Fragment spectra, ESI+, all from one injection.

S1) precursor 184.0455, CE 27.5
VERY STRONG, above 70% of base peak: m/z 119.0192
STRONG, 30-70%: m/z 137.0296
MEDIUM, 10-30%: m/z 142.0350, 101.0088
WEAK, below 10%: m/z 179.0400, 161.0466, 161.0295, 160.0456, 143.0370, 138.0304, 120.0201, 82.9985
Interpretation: Reads as magnesium adduct ion (MgC6H10NO4+).

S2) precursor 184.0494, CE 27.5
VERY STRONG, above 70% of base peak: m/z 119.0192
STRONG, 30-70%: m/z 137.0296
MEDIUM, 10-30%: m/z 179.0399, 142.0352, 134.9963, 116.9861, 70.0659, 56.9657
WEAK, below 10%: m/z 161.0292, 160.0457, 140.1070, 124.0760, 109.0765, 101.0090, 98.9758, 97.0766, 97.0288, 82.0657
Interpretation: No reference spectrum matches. Formula: undetermined.

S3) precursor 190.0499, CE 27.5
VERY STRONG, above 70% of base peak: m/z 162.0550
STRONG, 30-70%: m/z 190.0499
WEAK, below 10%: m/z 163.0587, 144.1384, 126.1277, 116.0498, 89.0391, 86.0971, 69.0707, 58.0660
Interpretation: Likely Kynurenic acid, O=C(O)c1cc(=O)c2ccccc2[nH]1 (C10H7NO3, [M+H]+). Likely class: Quinolines and derivatives.
Possible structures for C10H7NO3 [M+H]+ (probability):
  Kynurenic acid, O=C(O)c1cc(=O)c2ccccc2[nH]1 77%
  8-hydroxy-2-quinolinecarboxylic acid, O=C(O)c1ccc2cccc(O)c2n1 5%
  none of these 18%
Annotated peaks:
  162.0550 C9H8NO2+ (CO lost)
  190.0499 precursor

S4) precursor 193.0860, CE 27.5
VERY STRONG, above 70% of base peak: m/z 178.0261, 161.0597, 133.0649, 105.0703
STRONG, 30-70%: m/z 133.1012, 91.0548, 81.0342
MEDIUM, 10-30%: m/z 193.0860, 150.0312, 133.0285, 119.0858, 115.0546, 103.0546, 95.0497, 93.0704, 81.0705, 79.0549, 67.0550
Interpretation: [M+H-H2O]+ of C11H14O4; best candidate, uncertain: Sinapyl alcohol, COc1cc(C=CCO)cc(OC)c1O.
Possible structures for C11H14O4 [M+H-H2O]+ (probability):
  Sinapyl alcohol, COc1cc(C=CCO)cc(OC)c1O 63%
  none of these 37%
Annotated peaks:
  67.0550 C5H7+
  79.0549 C6H7+
  81.0342 C5H5O+
  81.0705 C6H9+
  91.0548 C7H7+
  93.0704 C7H9+
  95.0497 C6H7O+ (C5H6O2 lost)
  103.0546 C8H7+ (C3H6O3 lost)
  105.0703 C8H9+ (C3H4O3 lost)
  115.0546 C9H7+ (C2H6O3 lost)
  119.0858 C9H11+ (C2H2O3 lost)
  133.0285 C8H5O2+ (C3H8O lost)
  133.0649 C9H9O+ (C2H4O2 lost)
  150.0312 C8H6O3+•
  161.0597 C10H9O2+ (CH4O lost)
  193.0860 precursor

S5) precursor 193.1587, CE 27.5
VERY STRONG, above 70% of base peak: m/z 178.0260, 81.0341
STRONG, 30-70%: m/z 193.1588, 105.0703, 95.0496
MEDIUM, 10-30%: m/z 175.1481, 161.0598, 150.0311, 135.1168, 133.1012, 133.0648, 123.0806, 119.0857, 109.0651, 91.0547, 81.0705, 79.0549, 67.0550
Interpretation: Composition C13H21O+; not identified further.
Possible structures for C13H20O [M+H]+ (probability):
  2,4,7-Tridecatrienal, CCCCCC=CCC=CC=CC=O 7%
  C=CCCCCCCCc1ccco1 (in silico) 7%
  none of these 86%
Annotated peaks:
  67.0550 C5H7+
  79.0549 C6H7+
  81.0341 C5H5O+
  81.0705 C6H9+
  91.0547 C7H7+
  95.0496 C6H7O+ (C7H14 lost)
  105.0703 C8H9+ (C5H12O lost)
  109.0651 C7H9O+ (C6H12 lost)
  119.0857 C9H11+ (C4H10O lost)
  123.0806 C8H11O+ (C5H10 lost)
  133.1012 C10H13+ (C3H8O lost)
  135.1168 C10H15+ (C3H6O lost)
  175.1481 C13H19+ (H2O lost)
  193.1588 precursor

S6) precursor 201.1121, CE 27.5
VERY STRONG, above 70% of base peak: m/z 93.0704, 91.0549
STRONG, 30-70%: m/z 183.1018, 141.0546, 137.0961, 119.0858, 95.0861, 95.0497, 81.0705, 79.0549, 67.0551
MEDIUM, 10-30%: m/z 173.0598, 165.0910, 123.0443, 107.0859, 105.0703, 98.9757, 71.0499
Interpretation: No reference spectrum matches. Formula: undetermined. Precursor loses H2O to 183.1018, 2 H2O to 165.0910, CH2O2 + H2O to 137.0961. Small ions: 141.0546 C7H9O3+, 137.0961 C9H13O+, 107.0859 C8H11+, 95.0861 C7H11+, 95.0497 C6H7O+, 93.0704 C7H9+, 81.0705 C6H9+.

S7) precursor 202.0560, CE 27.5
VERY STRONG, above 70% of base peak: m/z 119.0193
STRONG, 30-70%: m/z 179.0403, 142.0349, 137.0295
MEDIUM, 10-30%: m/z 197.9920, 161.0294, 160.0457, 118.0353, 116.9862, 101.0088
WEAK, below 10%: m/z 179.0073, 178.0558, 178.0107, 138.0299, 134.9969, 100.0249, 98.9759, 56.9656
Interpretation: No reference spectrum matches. Formula: undetermined. Precursor loses C2H2O to 160.0457, C2H4O2 to 142.0349.

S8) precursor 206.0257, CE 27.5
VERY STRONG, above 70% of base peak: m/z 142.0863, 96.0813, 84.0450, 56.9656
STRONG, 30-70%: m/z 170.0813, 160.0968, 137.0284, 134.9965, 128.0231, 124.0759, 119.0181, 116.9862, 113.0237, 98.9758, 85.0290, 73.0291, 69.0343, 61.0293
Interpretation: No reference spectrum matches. Formula: undetermined.

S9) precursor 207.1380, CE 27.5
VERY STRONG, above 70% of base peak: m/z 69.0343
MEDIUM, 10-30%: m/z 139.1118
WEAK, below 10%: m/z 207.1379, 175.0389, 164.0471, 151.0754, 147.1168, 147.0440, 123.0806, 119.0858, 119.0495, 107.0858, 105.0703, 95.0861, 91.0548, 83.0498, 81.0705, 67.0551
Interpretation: Ion C13H19O2+, likely [M+H]+ of C13H18O2; structure open.
Possible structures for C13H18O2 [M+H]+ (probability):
  alpha-3-Oxo-damascone, CC=CC(=O)C1C(C)=CC(=O)CC1(C)C 14%
  CC=CC(=O)C12OC(C=C1C)CC2(C)C 3%
  CC=CC(=O)C1C(C)(C)CC=C2OC21C 3%
  none of these 80%
Annotated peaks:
  67.0551 C5H7+
  69.0343 C4H5O+
  83.0498 C5H7O+
  91.0548 C7H7+
  95.0861 C7H11+
  105.0703 C8H9+
  119.0495 C8H7O+ (C5H12O lost)
  119.0858 C9H11+ (C4H8O2 lost)
  123.0806 C8H11O+ (C5H8O lost)
  139.1118 C9H15O+ (C4H4O lost)
  147.1168 C11H15+ (C2H4O2 lost)
  151.0754 C9H11O2+ (C4H8 lost)
  207.1379 precursor

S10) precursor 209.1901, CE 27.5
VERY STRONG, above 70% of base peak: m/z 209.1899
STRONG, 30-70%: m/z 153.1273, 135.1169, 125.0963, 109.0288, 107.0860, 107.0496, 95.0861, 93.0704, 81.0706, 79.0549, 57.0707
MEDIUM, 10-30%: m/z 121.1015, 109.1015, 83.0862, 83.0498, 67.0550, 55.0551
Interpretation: Ion C14H25O+, likely [M+H]+ of C14H24O; structure open.
Annotated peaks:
  55.0551 C4H7+
  57.0707 C4H9+
  67.0550 C5H7+
  79.0549 C6H7+
  81.0706 C6H9+
  83.0498 C5H7O+
  83.0862 C6H11+
  93.0704 C7H9+
  95.0861 C7H11+
  107.0860 C8H11+
  109.1015 C8H13+
  121.1015 C9H13+ (C5H12O lost)
  125.0963 C8H13O+ (C6H12 lost)
  135.1169 C10H15+ (C4H10O lost)
  153.1273 C10H17O+ (C4H8 lost)
  209.1899 precursor

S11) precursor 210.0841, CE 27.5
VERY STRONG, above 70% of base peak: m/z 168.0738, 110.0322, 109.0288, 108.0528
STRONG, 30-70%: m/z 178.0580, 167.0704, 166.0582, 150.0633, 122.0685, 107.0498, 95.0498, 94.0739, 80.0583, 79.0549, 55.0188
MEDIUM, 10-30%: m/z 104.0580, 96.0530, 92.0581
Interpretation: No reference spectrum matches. Formula: undetermined. Precursor loses CH4O to 178.0580, C2H2O to 168.0738, C2H4O2 to 150.0633.

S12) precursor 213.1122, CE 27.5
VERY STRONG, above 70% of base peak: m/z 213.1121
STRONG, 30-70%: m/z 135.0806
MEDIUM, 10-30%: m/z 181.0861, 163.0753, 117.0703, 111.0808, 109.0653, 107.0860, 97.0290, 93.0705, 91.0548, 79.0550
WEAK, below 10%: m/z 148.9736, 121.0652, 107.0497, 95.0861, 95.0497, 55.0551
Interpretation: Ion C11H17O4+, likely [M+H]+ of C11H16O4; structure open.
Possible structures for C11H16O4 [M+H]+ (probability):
  7-deoxyloganetin, COC(=O)C1=COC(O)C2C(C)CCC12 7%
  CCC1C(C(=O)OC)=COC(C)C1C=O 3%
  none of these 90%
Annotated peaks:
  55.0551 C4H7+
  79.0550 C6H7+
  91.0548 C7H7+
  93.0705 C7H9+
  95.0497 C6H7O+
  95.0861 C7H11+
  97.0290 C5H5O2+
  107.0497 C7H7O+
  107.0860 C8H11+
  109.0653 C7H9O+
  111.0808 C7H11O+
  117.0703 C9H9+ (C2H8O4 lost)
  121.0652 C8H9O+ (C3H8O3 lost)
  135.0806 C9H11O+ (C2H6O3 lost)
  163.0753 C10H11O2+ (CH6O2 lost)
  181.0861 C10H13O3+ (CH4O lost)
  213.1121 precursor

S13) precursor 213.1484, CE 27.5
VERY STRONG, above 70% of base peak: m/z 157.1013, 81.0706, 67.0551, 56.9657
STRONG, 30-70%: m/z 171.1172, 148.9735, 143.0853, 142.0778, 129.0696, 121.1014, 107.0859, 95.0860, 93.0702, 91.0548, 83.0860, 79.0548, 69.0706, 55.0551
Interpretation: Composition C12H21O3+; not identified further.
Annotated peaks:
  55.0551 C4H7+
  67.0551 C5H7+
  69.0706 C5H9+
  79.0548 C6H7+
  81.0706 C6H9+
  83.0860 C6H11+
  91.0548 C7H7+
  93.0702 C7H9+
  95.0860 C7H11+
  107.0859 C8H11+
  121.1014 C9H13+ (C3H8O3 lost)
  129.0696 C10H9+ (C2H12O3 lost)
  143.0853 C11H11+ (CH10O3 lost)

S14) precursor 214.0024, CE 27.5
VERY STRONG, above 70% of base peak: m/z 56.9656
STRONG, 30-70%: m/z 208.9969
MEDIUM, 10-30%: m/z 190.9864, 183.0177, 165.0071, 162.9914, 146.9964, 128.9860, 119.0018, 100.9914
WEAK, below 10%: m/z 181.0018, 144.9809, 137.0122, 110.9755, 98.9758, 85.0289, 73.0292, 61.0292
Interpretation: Reads as calcium adduct ion (CaC6H8NO5+).

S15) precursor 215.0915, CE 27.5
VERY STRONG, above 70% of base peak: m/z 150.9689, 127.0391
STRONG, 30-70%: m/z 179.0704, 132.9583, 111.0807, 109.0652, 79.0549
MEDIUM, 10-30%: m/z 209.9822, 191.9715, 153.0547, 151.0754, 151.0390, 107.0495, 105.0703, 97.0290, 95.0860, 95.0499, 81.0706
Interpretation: Ion C10H15O5+, likely [M+H]+ of C10H14O5; structure open.
Annotated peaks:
  79.0549 C6H7+
  81.0706 C6H9+
  95.0499 C6H7O+
  95.0860 C7H11+
  97.0290 C5H5O2+
  105.0703 C8H9+
  107.0495 C7H7O+
  109.0652 C7H9O+
  111.0807 C7H11O+
  127.0391 C6H7O3+ (C4H8O2 lost)
  151.0390 C8H7O3+ (C2H8O2 lost)
  151.0754 C9H11O2+ (CH2O2 + H2O lost)
  153.0547 C8H9O3+ (C2H6O2 lost)
  179.0704 C10H11O3+ (2 H2O lost)

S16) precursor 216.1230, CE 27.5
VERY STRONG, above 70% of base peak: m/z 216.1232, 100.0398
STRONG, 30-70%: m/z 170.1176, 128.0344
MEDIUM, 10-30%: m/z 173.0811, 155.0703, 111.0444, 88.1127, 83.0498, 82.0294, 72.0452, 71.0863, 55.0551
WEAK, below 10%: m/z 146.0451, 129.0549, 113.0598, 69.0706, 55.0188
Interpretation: Ion C10H18NO4+, likely [M+H]+ of C10H17NO4; structure open.
Annotated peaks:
  55.0188 C3H3O+
  55.0551 C4H7+
  69.0706 C5H9+
  71.0863 C5H11+
  72.0452 C3H6NO+
  82.0294 C4H4NO+
  83.0498 C5H7O+
  88.1127 C5H14N+
  100.0398 C4H6NO2+
  111.0444 C6H7O2+
  113.0598 C6H9O2+
  128.0344 C5H6NO3+ (C5H12O lost)
  129.0549 C6H9O3+ (C4H9NO lost)
  146.0451 C5H8NO4+ (C5H10 lost)
  155.0703 C8H11O3+ (C2H7NO lost)
  170.1176 C9H16NO2+ (CH2O2 lost)
  173.0811 C8H13O4+ (C2H5N lost)
  216.1232 precursor

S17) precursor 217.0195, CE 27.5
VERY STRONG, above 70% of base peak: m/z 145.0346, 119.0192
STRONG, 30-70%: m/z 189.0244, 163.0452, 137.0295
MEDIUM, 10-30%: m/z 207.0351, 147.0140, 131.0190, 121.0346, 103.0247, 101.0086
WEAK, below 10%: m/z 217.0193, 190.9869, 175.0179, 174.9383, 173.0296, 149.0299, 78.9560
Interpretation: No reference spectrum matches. Formula: undetermined. Precursor loses CO to 189.0244, C3H2O3 to 131.0190.

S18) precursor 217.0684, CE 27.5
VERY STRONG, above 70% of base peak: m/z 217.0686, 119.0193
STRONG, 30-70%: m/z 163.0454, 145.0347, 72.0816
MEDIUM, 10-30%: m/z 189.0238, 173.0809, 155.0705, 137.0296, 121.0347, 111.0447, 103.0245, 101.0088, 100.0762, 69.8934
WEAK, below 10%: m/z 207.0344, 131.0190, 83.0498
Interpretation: Best ion formula, uncertain: C7H14NaO6+. The call may need more than this one scan. Some main peaks are unassigned, so the spectrum may be mixed.

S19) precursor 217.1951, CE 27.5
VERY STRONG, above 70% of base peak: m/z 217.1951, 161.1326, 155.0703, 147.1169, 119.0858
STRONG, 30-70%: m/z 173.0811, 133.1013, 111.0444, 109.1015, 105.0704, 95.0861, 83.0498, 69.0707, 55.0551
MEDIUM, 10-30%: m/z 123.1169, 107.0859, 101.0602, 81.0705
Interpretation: Composition C16H25+; not identified further.
Annotated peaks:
  55.0551 C4H7+
  69.0707 C5H9+
  81.0705 C6H9+
  95.0861 C7H11+
  105.0704 C8H9+
  107.0859 C8H11+
  109.1015 C8H13+
  119.0858 C9H11+ (C7H14 lost)
  123.1169 C9H15+ (C7H10 lost)
  133.1013 C10H13+ (C6H12 lost)
  147.1169 C11H15+ (C5H10 lost)
  161.1326 C12H17+ (C4H8 lost)
  217.1951 precursor

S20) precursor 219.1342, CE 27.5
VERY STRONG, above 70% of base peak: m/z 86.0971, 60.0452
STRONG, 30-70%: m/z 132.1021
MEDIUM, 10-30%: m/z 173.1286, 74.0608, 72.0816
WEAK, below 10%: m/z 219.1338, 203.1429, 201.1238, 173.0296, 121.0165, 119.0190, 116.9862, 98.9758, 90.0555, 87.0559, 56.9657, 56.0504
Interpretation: Ion C9H19N2O4+, likely [M+H]+ of C9H18N2O4; structure open. Likely class: Carboxylic acids and derivatives.
Possible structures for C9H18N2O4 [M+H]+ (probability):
  Serylleucine, CC(C)CC(NC(=O)C(N)CO)C(=O)O 30%
  Ser-Ile, CCC(C)C(NC(=O)C(N)CO)C(=O)O 13%
  none of these 57%
Annotated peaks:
  60.0452 C2H6NO+
  72.0816 C4H10N+
  74.0608 C3H8NO+
  86.0971 C5H12N+
  90.0555 C3H8NO2+
  132.1021 C6H14NO2+ (C3H5NO2 lost)
  173.1286 C8H17N2O2+ (CH2O2 lost)
  201.1238 C9H17N2O3+ (H2O lost)
  219.1338 precursor

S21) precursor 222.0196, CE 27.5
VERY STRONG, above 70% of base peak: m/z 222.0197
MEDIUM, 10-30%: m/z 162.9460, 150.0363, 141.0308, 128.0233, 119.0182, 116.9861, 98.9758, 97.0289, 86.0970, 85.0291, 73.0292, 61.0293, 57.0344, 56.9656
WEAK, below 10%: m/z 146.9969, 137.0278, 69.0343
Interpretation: Best ion formula, uncertain: C5H13KNO4S+. The call may need more than this one scan.
Possible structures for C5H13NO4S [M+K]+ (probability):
  choline sulfate, C[N+](C)(C)CCOS(=O)(=O)[O-] 46%
  none of these 54%
Annotated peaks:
  57.0344 C3H5O+
  61.0293 C2H5O2+
  69.0343 C4H5O+
  73.0292 C3H5O2+
  85.0291 C4H5O2+
  86.0970 C5H12N+
  97.0289 C5H5O2+
  98.9758 H3O4S+
  137.0278 C4H9O3S+ (CH4KNO lost)
  141.0308 C5H10KO2+ (H3NO2S lost)
  162.9460 C2H4KO4S+ (C3H9N lost)
  222.0197 precursor

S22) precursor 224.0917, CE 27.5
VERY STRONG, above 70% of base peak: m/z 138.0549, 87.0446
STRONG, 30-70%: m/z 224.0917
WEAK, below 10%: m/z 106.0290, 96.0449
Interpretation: Ion C11H14NO4+, likely [M+H]+ of C11H13NO4; structure open.
Annotated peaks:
  87.0446 C4H7O2+
  138.0549 C7H8NO2+ (C4H6O2 lost)
  224.0917 precursor

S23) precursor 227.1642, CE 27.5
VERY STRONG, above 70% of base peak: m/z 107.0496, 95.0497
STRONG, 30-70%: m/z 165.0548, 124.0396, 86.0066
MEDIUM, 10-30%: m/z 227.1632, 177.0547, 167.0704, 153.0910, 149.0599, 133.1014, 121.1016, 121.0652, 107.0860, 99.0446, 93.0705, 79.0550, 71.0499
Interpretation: Ion C13H23O3+, likely [M+H]+ of C13H22O3; structure open.
Annotated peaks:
  71.0499 C4H7O+
  79.0550 C6H7+
  93.0705 C7H9+
  95.0497 C6H7O+
  99.0446 C5H7O2+
  107.0496 C7H7O+
  107.0860 C8H11+
  121.0652 C8H9O+
  121.1016 C9H13+
  133.1014 C10H13+ (C3H10O3 lost)
  153.0910 C9H13O2+ (C4H10O lost)
  227.1632 precursor

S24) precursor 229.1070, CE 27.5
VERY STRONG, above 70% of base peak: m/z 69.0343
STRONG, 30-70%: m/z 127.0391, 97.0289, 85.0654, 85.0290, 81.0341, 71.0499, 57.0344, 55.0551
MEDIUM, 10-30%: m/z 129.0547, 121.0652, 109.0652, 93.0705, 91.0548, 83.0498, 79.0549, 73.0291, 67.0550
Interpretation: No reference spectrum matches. Formula: undetermined. Precursor loses C6H10O4 to 83.0498, C6H10O5 to 67.0550. Small ions: 129.0547 C6H9O3+, 127.0391 C6H7O3+, 121.0652 C8H9O+, 109.0652 C7H9O+, 97.0289 C5H5O2+, 93.0705 C7H9+, 91.0548 C7H7+, 85.0654 C5H9O+, 85.0290 C4H5O2+, 83.0498 C5H7O+, 81.0341 C5H5O+, 79.0549 C6H7+. Possible markers: 91.0548 (benzyl or tropylium).

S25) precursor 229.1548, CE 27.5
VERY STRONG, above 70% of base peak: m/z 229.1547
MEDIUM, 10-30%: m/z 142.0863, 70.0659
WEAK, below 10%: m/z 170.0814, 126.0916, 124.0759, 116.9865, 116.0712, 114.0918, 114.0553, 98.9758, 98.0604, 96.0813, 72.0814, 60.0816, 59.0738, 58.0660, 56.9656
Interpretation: [M]+ of C11H21N2O3; best candidate, uncertain: Tmap, CC(C(=O)N1CCCC1C(=O)[O-])[N+](C)(C)C. Likely class: Carboxylic acids and derivatives.
Possible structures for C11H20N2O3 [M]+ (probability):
  Tmap, CC(C(=O)N1CCCC1C(=O)[O-])[N+](C)(C)C 70%
  none of these 30%
Annotated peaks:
  58.0660 C3H8N+
  60.0816 C3H10N+
  70.0659 C4H8N+
  114.0553 C5H8NO2+
  114.0918 C6H12NO+
  124.0759 C7H10NO+
  142.0863 C7H12NO2+ (C4H9NO lost)
  170.0814 C8H12NO3+ (C3H9N lost)
  229.1547 precursor

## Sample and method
Species named by the depositors: Hydrangea macrophylla
Instrument: Q Exactive
Project: Reference metabolome of Hydrangea macrophylla, several tissues, redundant spectra removed
